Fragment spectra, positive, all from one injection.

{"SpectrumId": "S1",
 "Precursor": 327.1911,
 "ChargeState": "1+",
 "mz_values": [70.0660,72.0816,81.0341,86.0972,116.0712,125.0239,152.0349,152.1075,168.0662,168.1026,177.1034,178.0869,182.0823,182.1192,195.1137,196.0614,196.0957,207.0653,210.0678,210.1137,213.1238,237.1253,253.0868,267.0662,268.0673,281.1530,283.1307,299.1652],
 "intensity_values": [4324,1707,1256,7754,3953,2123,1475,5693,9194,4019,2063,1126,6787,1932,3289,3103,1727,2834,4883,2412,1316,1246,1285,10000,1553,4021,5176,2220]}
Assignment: Tentative composition C16H27N2O5+. Another ion of the same compound would help confirm this. Eluted at 536 s.
Peak assignments: 70.0660 C4H8N+; 72.0816 C4H10N+; 81.0341 C5H5O+; 86.0972 C5H12N+; 116.0712 C5H10NO2+; 125.0239 C6H5O3+; 152.0349 C7H6NO3+; 152.1075 C9H14NO+; 168.0662 C8H10NO3+; 168.1026 C9H14NO2+; 177.1034 C10H13N2O+; 178.0869 C10H12NO2+; 182.0823 C9H12NO3+; 182.1192 C10H16NO2+; 195.1137 C10H15N2O2+; 196.0614 C9H10NO4+; 210.1137 C11H16NO3+; 213.1238 C10H17N2O3+; 237.1253 C12H17N2O3+ (loss of C4H10O2); 283.1307 C13H19N2O5+ (loss of C3H8)

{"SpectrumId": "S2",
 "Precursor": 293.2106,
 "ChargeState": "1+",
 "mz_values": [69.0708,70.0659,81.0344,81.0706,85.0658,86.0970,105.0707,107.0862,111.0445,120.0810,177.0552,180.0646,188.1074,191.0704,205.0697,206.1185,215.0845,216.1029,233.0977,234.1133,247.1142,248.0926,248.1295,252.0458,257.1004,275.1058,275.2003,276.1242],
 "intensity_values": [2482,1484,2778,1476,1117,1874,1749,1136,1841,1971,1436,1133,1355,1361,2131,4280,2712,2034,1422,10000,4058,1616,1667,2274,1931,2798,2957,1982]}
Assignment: Neutral losses: H2O to 275.2003. Low-mass fragments fit 111.0445 C6H7O2+, 107.0862 C8H11+, 105.0707 C8H9+, 86.0970 C5H12N+, 81.0706 C6H9+, 81.0344 C5H5O+, 70.0659 C4H8N+. Often a marker: 86.0970 (leucine or isoleucine immonium); isomers are possible. Eluted at 536 s.

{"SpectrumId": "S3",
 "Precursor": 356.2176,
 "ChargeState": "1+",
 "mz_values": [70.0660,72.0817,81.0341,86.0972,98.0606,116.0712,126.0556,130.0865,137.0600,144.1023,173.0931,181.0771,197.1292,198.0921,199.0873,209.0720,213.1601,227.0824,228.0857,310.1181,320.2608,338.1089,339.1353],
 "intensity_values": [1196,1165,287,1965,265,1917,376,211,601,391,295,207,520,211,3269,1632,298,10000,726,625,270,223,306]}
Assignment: Tentative composition C17H30N3O5+. A better scan would help confirm this. Much of the strong signal is not assigned to this ion. Eluted at 535 s.

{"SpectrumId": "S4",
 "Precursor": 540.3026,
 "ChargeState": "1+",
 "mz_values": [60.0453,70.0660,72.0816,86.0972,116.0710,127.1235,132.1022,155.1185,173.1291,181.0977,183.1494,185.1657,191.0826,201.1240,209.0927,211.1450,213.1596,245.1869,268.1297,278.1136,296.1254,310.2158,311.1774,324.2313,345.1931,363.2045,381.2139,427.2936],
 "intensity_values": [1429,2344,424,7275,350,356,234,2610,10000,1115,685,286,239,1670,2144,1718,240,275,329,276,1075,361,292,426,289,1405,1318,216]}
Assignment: Ion C25H42N5O8+, likely [M+H]+ of C25H41N5O8; structure open. Eluted at 537 s.
Peak assignments: 60.0453 C2H6NO+; 70.0660 C4H8N+; 72.0816 C4H10N+; 86.0972 C5H12N+; 155.1185 C8H15N2O+; 173.1291 C8H17N2O2+; 181.0977 C9H13N2O2+; 183.1494 C10H19N2O+; 201.1240 C9H17N2O3+; 209.0927 C10H13N2O3+; 211.1450 C11H19N2O2+; 296.1254 C13H18N3O5+; 363.2045 C18H27N4O4+; 381.2139 C18H29N4O5+

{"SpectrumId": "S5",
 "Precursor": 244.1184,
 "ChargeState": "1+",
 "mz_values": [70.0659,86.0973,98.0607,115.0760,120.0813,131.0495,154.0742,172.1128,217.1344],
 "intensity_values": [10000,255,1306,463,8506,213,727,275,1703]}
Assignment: Ion C11H18NO5+, likely [M+H]+ of C11H17NO5; structure open. Eluted at 536 s.
Peak assignments: 70.0659 C4H8N+; 98.0607 C5H8NO+; 115.0760 C6H11O2+; 120.0813 C8H10N+

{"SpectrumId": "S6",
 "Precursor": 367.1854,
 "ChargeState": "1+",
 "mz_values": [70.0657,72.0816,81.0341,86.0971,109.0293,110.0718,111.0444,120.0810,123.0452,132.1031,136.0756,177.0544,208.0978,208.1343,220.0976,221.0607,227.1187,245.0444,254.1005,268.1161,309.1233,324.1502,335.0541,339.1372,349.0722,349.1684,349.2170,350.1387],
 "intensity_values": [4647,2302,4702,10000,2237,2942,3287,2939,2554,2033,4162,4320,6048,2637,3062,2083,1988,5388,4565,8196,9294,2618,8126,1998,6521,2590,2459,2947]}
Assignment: Low-mass fragments fit 120.0810 C8H10N+, 111.0444 C6H7O2+, 110.0718 C5H8N3+, 109.0293 C6H5O2+, 86.0971 C5H12N+, 81.0341 C5H5O+, 72.0816 C4H10N+, 70.0657 C4H8N+. Often a marker: 120.0810 (phenylalanine immonium), 110.0718 (histidine immonium), 86.0971 (leucine or isoleucine immonium); isomers are possible. Eluted at 535 s.

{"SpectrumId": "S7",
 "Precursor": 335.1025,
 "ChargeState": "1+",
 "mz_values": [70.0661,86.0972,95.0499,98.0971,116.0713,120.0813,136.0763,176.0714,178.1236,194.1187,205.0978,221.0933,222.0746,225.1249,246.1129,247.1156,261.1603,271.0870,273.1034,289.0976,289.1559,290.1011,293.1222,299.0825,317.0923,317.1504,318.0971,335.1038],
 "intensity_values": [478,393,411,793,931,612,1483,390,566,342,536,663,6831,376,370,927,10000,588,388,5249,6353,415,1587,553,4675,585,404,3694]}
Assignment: Tentative composition C19H15N2O4+. A better scan would help confirm this. Eluted at 536 s.

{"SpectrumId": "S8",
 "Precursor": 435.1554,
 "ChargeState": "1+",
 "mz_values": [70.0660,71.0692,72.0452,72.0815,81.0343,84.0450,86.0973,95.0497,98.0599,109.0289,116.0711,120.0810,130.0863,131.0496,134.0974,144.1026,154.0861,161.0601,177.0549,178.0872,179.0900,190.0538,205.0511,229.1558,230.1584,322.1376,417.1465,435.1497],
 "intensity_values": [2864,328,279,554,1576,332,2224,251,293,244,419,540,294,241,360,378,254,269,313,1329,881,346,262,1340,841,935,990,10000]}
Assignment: Neutral losses: H2O to 417.1465. Low-mass fragments fit 144.1026 C7H14NO2+, 134.0974 C9H12N+, 120.0810 C8H10N+, 116.0711 C5H10NO2+, 109.0289 C6H5O2+, 95.0497 C6H7O+, 86.0973 C5H12N+, 84.0450 C4H6NO+, 81.0343 C5H5O+, 72.0815 C4H10N+, 72.0452 C3H6NO+. Often a marker: 120.0810 (phenylalanine immonium), 86.0973 (leucine or isoleucine immonium); isomers are possible. Eluted at 535 s.

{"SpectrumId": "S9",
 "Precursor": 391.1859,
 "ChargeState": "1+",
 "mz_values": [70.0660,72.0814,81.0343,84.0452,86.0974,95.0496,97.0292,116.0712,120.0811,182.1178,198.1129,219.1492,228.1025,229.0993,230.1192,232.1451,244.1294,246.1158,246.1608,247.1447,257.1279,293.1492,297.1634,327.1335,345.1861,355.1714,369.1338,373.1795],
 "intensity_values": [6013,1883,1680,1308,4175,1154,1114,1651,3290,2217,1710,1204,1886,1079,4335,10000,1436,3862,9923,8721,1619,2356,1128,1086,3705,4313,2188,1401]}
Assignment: Low-mass fragments fit 120.0811 C8H10N+, 116.0712 C5H10NO2+, 97.0292 C5H5O2+, 95.0496 C6H7O+, 86.0974 C5H12N+, 84.0452 C4H6NO+, 81.0343 C5H5O+, 72.0814 C4H10N+, 70.0660 C4H8N+. Often a marker: 120.0811 (phenylalanine immonium), 86.0974 (leucine or isoleucine immonium), 70.0660 (proline immonium); isomers are possible. Eluted at 535 s.

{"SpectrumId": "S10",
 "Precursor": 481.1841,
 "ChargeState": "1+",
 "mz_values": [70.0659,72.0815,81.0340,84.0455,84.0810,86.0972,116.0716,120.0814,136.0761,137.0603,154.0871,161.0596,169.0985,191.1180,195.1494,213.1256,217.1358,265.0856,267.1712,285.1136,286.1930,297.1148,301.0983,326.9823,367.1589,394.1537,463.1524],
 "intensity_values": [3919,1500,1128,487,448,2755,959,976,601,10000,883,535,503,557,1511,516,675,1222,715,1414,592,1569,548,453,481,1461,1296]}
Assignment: Low-mass fragments fit 154.0871 C8H12NO2+, 136.0761 C8H10NO+, 120.0814 C8H10N+, 116.0716 C5H10NO2+, 86.0972 C5H12N+, 81.0340 C5H5O+, 72.0815 C4H10N+, 70.0659 C4H8N+. Often a marker: 86.0972 (leucine or isoleucine immonium), 70.0659 (proline immonium); isomers are possible. Eluted at 536 s.

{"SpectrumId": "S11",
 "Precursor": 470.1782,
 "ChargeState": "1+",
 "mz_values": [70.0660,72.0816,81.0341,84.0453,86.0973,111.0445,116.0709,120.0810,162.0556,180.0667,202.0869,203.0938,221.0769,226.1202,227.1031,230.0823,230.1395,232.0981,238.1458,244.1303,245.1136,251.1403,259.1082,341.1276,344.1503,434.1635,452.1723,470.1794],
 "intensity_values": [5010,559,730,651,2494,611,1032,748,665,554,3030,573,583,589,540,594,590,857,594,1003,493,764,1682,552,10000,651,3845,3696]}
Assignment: Low-mass fragments fit 120.0810 C8H10N+, 116.0709 C5H10NO2+, 111.0445 C6H7O2+, 86.0973 C5H12N+, 81.0341 C5H5O+, 72.0816 C4H10N+. Often a marker: 86.0973 (leucine or isoleucine immonium); isomers are possible. Eluted at 537 s.

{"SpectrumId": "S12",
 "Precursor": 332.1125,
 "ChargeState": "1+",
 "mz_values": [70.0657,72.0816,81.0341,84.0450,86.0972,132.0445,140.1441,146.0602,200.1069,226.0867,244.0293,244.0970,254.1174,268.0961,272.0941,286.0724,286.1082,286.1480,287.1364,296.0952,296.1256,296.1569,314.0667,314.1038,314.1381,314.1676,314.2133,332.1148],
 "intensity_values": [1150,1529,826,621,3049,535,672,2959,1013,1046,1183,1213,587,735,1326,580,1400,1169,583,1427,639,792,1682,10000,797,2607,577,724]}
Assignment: Ion C17H18NO6+, likely [M+H]+ of C17H17NO6; structure open. Eluted at 536 s.
Peak assignments: 70.0657 C4H8N+; 72.0816 C4H10N+; 81.0341 C5H5O+; 84.0450 C4H6NO+; 86.0972 C5H12N+; 132.0445 C8H6NO+; 146.0602 C9H8NO+; 226.0867 C14H12NO2+; 244.0970 C14H14NO3+ (loss of C3H4O3); 286.0724 C15H12NO5+ (loss of C2H6O); 286.1082 C16H16NO4+ (loss of CH2O2); 314.1038 C17H16NO5+ (loss of H2O); 332.1148 precursor

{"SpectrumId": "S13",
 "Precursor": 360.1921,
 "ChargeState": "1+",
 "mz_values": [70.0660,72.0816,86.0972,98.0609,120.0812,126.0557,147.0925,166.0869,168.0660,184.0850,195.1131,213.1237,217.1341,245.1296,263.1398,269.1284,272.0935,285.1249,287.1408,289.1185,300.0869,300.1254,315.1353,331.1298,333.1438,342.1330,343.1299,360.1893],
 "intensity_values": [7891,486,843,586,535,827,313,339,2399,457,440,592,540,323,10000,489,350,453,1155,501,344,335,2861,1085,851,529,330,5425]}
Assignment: Formula candidates: C19H26N3O4+, score 0.70. The first would be C19H25N3O4 as [M+H]+. Under C19H26N3O4+: fragment formulas: 315.1353 C17H19N2O4+, 287.1408 C16H19N2O3+, 285.1249 C16H17N2O3+, 263.1398 C14H19N2O3+, 217.1341 C13H17N2O+, 213.1237 C10H17N2O3+, 195.1131 C10H15N2O2+, 168.0660 C8H10NO3+, 126.0557 C6H8NO2+, 120.0812 C8H10N+, 98.0609 C5H8NO+, 86.0972 C5H12N+, 72.0816 C4H10N+, 70.0660 C4H8N+. Neutral losses: C2H7N to 315.1353. Eluted at 537 s.

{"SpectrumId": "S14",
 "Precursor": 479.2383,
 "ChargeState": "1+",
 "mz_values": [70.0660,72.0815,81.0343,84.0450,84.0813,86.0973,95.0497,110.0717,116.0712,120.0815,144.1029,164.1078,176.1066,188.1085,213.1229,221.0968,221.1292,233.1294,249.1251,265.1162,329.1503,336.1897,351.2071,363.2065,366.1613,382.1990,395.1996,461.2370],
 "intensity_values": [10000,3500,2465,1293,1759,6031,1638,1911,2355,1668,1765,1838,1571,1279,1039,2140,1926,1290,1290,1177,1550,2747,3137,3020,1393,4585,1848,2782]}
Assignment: Low-mass fragments fit 164.1078 C10H14NO+, 144.1029 C7H14NO2+, 120.0815 C8H10N+, 116.0712 C5H10NO2+, 110.0717 C5H8N3+, 95.0497 C6H7O+, 86.0973 C5H12N+, 84.0813 C5H10N+, 84.0450 C4H6NO+, 81.0343 C5H5O+, 72.0815 C4H10N+. Often a marker: 120.0815 (phenylalanine immonium), 110.0717 (histidine immonium), 86.0973 (leucine or isoleucine immonium); isomers are possible. Eluted at 535 s.

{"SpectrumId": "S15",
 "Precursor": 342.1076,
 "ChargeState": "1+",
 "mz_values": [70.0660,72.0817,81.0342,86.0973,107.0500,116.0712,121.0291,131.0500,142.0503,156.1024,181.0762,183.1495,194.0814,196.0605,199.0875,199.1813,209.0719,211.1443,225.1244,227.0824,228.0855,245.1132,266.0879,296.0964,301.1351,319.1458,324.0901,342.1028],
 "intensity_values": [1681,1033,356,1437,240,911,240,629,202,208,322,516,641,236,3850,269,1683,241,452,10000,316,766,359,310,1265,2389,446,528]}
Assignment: Low-mass fragments fit 116.0712 C5H10NO2+, 86.0973 C5H12N+, 70.0660 C4H8N+. Often a marker: 70.0660 (proline immonium); isomers are possible. Eluted at 535 s.

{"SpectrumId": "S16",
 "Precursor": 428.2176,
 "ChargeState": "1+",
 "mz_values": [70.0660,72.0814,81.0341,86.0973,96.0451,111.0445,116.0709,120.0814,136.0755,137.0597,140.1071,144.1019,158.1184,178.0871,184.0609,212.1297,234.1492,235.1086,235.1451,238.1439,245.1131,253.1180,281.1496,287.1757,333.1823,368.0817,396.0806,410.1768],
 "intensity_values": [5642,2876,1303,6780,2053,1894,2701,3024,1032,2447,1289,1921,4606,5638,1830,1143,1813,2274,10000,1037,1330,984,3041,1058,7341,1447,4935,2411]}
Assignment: Ion C23H30N3O5+, likely [M+H]+ of C23H29N3O5; structure open. Eluted at 536 s.
Peak assignments: 70.0660 C4H8N+; 72.0814 C4H10N+; 81.0341 C5H5O+; 86.0973 C5H12N+; 96.0451 C5H6NO+; 111.0445 C6H7O2+; 116.0709 C5H10NO2+; 120.0814 C8H10N+; 136.0755 C8H10NO+; 137.0597 C8H9O2+; 140.1071 C8H14NO+; 144.1019 C7H14NO2+; 158.1184 C8H16NO2+; 178.0871 C10H12NO2+; 184.0609 C8H10NO4+; 212.1297 C11H18NO3+; 234.1492 C14H20NO2+; 235.1086 C12H15N2O3+; 235.1451 C13H19N2O2+; 238.1439 C13H20NO3+; 333.1823 C18H25N2O4+ (loss of C5H5NO)

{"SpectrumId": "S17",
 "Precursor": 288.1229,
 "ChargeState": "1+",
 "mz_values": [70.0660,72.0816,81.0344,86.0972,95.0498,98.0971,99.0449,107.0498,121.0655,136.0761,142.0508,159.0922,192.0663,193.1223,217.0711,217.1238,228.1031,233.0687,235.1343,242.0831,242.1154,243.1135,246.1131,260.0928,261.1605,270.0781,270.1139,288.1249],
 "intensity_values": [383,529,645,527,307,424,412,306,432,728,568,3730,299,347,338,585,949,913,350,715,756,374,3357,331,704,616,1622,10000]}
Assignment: Tentative composition C16H18NO4+. Eluted at 537 s.
Peak assignments: 70.0660 C4H8N+; 72.0816 C4H10N+; 81.0344 C5H5O+; 86.0972 C5H12N+; 95.0498 C6H7O+; 98.0971 C6H12N+; 99.0449 C5H7O2+; 107.0498 C7H7O+; 121.0655 C8H9O+; 136.0761 C8H10NO+; 142.0508 C6H8NO3+; 192.0663 C10H10NO3+ (loss of C6H8O); 217.1238 C14H17O2+ (loss of C2HNO2); 228.1031 C14H14NO2+ (loss of C2H4O2); 233.0687 C12H11NO4+•; 242.0831 C14H12NO3+ (loss of C2H6O); 246.1131 C14H16NO3+ (loss of C2H2O); 260.0928 C14H14NO4+ (loss of C2H4); 270.1139 C16H16NO3+ (loss of H2O); 288.1249 precursor

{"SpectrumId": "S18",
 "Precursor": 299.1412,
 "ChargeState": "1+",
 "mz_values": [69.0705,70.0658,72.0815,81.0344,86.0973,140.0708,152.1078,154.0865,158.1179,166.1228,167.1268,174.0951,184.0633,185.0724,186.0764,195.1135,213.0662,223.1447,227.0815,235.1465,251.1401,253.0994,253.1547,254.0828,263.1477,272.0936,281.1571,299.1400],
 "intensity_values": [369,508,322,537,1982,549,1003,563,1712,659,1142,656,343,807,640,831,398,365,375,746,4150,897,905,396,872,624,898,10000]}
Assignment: Formula candidates: C14H23N2O3S+, score 0.12. Neutral losses: CH4S to 251.1401. Low-mass fragments fit 158.1179 C8H16NO2+, 154.0865 C8H12NO2+, 152.1078 C9H14NO+, 140.0708 C7H10NO2+, 86.0973 C5H12N+, 81.0344 C5H5O+, 72.0815 C4H10N+, 70.0658 C4H8N+, 69.0705 C5H9+. Often a marker: 86.0973 (leucine or isoleucine immonium); isomers are possible. Eluted at 536 s.

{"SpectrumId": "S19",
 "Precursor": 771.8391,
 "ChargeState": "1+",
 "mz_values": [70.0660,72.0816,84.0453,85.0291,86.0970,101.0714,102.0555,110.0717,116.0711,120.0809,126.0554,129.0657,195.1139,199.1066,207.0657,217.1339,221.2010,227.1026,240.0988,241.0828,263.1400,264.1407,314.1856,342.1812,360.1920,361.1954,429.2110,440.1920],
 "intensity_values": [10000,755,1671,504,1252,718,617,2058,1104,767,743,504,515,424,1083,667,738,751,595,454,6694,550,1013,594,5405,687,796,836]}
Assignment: Low-mass fragments fit 126.0554 C6H8NO2+, 120.0809 C8H10N+, 116.0711 C5H10NO2+, 110.0717 C5H8N3+, 102.0555 C4H8NO2+, 101.0714 C4H9N2O+, 86.0970 C5H12N+, 85.0291 C4H5O2+, 84.0453 C4H6NO+, 72.0816 C4H10N+, 70.0660 C4H8N+. Often a marker: 110.0717 (histidine immonium), 84.0453 (glutamate or glutamine fragment), 70.0660 (proline immonium); isomers are possible. Eluted at 536 s.

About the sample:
Source given for the study: cereal vinegar sediment (food)
Mass spectrometer: Q Exactive HF-X
Method: positive mode, HSS T3, Q Exactive HF-X
Extract: 80% methanol
Material: cereal vinegar sediment
Dataset: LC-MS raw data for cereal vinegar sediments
Tags: cereal vinegar sediment, LC-MS
